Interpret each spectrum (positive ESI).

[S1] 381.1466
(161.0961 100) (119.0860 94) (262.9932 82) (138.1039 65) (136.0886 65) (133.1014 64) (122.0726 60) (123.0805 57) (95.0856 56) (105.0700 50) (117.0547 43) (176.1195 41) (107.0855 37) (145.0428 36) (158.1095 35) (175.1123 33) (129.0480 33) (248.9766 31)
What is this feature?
Small ions: 133.1014 C10H13+, 123.0805 C8H11O+, 119.0860 C9H11+, 117.0547 C5H9O3+, 107.0855 C8H11+, 105.0700 C8H9+, 95.0856 C7H11+. tR 599 s.

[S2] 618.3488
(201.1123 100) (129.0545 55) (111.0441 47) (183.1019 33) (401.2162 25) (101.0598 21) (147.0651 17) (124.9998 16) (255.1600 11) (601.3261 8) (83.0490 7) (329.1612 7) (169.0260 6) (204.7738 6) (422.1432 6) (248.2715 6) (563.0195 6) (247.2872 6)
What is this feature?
[M+NH4]+ of C30H48O12, probably (AA-BD)3 cyclic, O=C1CCCCC(=O)OCCCCOC(=O)CCCCC(=O)OCCCCOC(=O)CCCCC(=O)OCCCCO1. Estimated probability 0.79. tR 619 s.
Structure candidates for C30H48O12 [M+NH4]+, most likely first: (AA-BD)3 cyclic, O=C1CCCCC(=O)OCCCCOC(=O)CCCCC(=O)OCCCCOC(=O)CCCCC(=O)OCCCCO1 (79%); none of these (21%)
Annotated peaks: m/z 401.2162 C20H33O8+; m/z 255.1600 C14H23O4+; m/z 201.1123 C10H17O4+; m/z 183.1019 C10H15O3+; m/z 147.0651 C6H11O4+; m/z 129.0545 C6H9O3+; m/z 111.0441 C6H7O2+; m/z 101.0598 C5H9O2+; m/z 83.0490 C5H7O+

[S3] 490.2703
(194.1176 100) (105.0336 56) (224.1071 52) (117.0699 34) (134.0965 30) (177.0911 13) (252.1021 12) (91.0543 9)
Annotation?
Ion C29H36N3O4+, likely [M+NH4]+ of C29H32N2O4; structure open. Estimated probability 0.79. tR 581 s.
Structure candidates for C29H32N2O4 [M+NH4]+, most likely first: CC(=O)OCC(Cc1ccccc1)NC(=O)C(CCCc1ccccc1)NC(=O)c1ccccc1 (in silico) (13%); none of these (87%)
Annotated peaks: m/z 252.1021 C16H14NO2+; m/z 224.1071 C15H14NO+; m/z 194.1176 C11H16NO2+; m/z 177.0911 C11H13O2+; m/z 134.0965 C9H12N+; m/z 117.0699 C9H9+; m/z 105.0336 C7H5O+; m/z 91.0543 C7H7+

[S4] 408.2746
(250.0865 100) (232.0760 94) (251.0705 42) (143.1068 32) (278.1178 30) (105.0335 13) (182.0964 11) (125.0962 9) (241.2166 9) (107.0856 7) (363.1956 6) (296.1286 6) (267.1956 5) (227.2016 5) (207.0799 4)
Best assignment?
Ion formula C23H38NO5+; adduct and structure open. This scan alone may not settle the call. Some main peaks are unassigned, so the spectrum may be mixed. tR 639 s.

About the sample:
Source given for the study: environmental samples
Mass spectrometer: Q Exactive
Material: reef water dissolved organic matter
Setting: coral reef
Project: Moorea2021 Diel PearlJam Recharge
Accession: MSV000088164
